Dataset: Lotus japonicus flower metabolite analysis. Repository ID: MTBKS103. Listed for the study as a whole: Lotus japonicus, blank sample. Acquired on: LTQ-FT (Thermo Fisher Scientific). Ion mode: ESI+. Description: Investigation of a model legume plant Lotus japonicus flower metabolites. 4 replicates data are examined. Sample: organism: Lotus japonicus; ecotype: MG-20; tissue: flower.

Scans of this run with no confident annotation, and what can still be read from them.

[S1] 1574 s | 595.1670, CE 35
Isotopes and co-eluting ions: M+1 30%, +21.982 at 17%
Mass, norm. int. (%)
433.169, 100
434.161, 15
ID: Tentative composition C27H31O15+. A better scan would help confirm this.

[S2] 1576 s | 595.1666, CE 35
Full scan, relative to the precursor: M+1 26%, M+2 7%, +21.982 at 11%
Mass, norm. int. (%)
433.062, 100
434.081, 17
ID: Tentative composition C27H31O15+. A better scan would help confirm this. Confidence 0.89.
Peak assignments: 433.062 C16H17O14+

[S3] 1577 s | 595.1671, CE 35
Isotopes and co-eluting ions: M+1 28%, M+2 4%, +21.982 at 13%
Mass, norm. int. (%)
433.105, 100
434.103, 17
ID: Tentative composition C27H31O15+. A better scan would help confirm this. Much of the strong signal is not assigned to this ion.

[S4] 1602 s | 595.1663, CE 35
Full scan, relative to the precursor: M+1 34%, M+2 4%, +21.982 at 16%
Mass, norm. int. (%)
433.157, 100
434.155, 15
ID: Tentative composition C27H31O15+. A better scan would help confirm this.

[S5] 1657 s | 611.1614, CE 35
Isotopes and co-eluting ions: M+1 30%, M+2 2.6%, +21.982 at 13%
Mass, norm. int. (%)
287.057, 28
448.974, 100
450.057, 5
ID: Tentative composition C27H31O16+. Much of the strong signal is not assigned to this ion.

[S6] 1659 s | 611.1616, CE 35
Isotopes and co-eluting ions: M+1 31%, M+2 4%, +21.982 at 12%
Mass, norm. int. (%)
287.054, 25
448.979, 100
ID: Tentative composition C27H31O16+. A better scan would help confirm this. Much of the strong signal is not assigned to this ion.

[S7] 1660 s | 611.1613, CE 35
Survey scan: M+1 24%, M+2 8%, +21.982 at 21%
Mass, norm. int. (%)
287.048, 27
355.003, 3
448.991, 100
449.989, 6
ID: Tentative composition C27H31O16+. A better scan would help confirm this. Much of the strong signal is not assigned to this ion.

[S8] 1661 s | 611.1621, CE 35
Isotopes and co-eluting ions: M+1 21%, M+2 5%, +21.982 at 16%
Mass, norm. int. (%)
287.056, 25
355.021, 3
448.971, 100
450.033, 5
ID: Tentative composition C27H31O16+. Much of the strong signal is not assigned to this ion.

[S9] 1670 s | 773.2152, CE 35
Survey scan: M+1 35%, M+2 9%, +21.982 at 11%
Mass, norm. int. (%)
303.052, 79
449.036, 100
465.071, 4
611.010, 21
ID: Tentative composition C33H41O21+. Confidence 0.53.
Peak assignments: 303.052 C15H11O7+ | 449.036 C19H13O13+

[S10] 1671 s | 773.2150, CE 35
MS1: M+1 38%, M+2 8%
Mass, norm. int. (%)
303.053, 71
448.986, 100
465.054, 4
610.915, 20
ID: Tentative composition C33H41O21+. Confidence 0.56.
Chance of each structure for C33H40O21 [M+H]+: quercetin-3-O-glc-1-3-rham-1-6-glucoside, CC1OC(OCC2OC(Oc3c(-c4ccc(O)c(O)c4)oc4cc(O)cc(O)c4c3=O)C(O)C(O)C2O)C(O)C(OC2OC(CO)C(O)C(O)C2O)C1O 0.30 | something else 0.70
Peak assignments: 303.053 C8H15O12+ | 448.986 C14H9O17+

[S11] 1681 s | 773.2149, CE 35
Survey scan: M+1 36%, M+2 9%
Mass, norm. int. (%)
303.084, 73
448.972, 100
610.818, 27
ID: Tentative composition C33H41O21+. A better scan would help confirm this. Confidence 0.70.
Peak assignments: 303.084 C16H15O6+ | 448.972 C10H9O20+

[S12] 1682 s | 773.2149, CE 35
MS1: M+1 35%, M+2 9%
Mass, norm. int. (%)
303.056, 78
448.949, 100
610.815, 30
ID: Tentative composition C33H41O21+. Confidence 0.57.
Peak assignments: 303.056 C8H15O12+

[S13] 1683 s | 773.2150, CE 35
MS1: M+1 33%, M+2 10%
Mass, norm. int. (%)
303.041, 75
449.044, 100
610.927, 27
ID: Tentative composition C33H41O21+. A better scan would help confirm this. Confidence 0.70.
Peak assignments: 449.044 C12H17O18+

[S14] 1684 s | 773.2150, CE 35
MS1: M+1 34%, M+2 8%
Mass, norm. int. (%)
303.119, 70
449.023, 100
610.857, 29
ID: Tentative composition C33H41O21+. A better scan would help confirm this. Confidence 0.70.
Peak assignments: 303.119 C24H15+

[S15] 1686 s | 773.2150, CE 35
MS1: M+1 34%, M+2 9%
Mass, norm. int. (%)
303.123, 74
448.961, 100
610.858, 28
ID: Tentative composition C33H41O21+. A better scan would help confirm this. Much of the strong signal is not assigned to this ion.

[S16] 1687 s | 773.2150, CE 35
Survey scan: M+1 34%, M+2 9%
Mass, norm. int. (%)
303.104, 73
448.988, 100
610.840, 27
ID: Tentative composition C33H41O21+. A better scan would help confirm this. Confidence 0.70.
Peak assignments: 303.104 C20H15O3+ | 448.988 C14H9O17+

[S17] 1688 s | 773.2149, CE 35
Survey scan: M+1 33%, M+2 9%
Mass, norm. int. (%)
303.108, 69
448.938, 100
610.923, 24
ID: Tentative composition C33H41O21+. A better scan would help confirm this. Much of the strong signal is not assigned to this ion.

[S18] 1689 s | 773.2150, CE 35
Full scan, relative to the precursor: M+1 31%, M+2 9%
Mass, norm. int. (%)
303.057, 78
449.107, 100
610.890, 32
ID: Tentative composition C33H41O21+. A better scan would help confirm this. Confidence 0.70.
Peak assignments: 303.057 C8H15O12+ | 449.107 C21H21O11+

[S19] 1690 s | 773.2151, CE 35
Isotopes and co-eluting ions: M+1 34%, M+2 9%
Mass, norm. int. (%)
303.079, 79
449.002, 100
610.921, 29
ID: Tentative composition C33H41O21+. A better scan would help confirm this. Confidence 0.70.

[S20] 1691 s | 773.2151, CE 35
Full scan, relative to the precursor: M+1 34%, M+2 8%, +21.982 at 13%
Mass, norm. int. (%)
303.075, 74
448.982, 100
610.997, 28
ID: Tentative composition C33H41O21+. Much of the strong signal is not assigned to this ion.

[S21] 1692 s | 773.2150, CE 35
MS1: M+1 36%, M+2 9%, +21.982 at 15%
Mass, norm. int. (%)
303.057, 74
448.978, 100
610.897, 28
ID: Tentative composition C33H41O21+. A better scan would help confirm this. Much of the strong signal is not assigned to this ion.

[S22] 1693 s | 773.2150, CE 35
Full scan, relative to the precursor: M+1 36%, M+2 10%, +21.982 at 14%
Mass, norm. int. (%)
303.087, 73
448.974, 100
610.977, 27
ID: Tentative composition C33H41O21+. Much of the strong signal is not assigned to this ion.

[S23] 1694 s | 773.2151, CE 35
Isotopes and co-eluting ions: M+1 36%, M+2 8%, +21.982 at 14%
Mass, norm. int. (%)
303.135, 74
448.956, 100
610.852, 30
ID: Tentative composition C33H41O21+. A better scan would help confirm this. Much of the strong signal is not assigned to this ion.

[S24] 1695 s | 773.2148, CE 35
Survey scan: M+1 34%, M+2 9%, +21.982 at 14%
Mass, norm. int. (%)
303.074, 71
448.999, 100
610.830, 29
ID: Tentative composition C33H41O21+. Much of the strong signal is not assigned to this ion.

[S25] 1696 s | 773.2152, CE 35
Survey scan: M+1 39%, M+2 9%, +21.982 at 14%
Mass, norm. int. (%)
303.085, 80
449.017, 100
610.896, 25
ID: Tentative composition C33H41O21+. Confidence 0.52.
Peak assignments: 303.085 C16H15O6+ | 449.017 C15H13O16+

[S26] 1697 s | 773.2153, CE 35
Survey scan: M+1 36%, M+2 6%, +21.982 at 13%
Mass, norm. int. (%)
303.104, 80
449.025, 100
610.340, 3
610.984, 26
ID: Tentative composition C33H41O21+. A better scan would help confirm this. Confidence 0.70.
Peak assignments: 303.104 C20H15O3+ | 449.025 C8H17O21+

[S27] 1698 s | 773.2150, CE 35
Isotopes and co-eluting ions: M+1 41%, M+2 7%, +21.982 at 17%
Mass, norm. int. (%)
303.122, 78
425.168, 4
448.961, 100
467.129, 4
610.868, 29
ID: Tentative composition C33H41O21+. A better scan would help confirm this. Much of the strong signal is not assigned to this ion.

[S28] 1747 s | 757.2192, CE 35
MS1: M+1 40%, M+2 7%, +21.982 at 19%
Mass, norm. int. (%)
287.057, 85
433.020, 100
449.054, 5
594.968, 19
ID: Tentative composition C33H41O20+. A better scan would help confirm this. Much of the strong signal is not assigned to this ion.

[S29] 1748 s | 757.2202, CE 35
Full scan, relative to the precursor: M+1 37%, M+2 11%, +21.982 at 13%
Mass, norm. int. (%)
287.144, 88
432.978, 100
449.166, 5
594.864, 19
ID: Tentative composition C33H41O20+. A better scan would help confirm this. Much of the strong signal is not assigned to this ion.
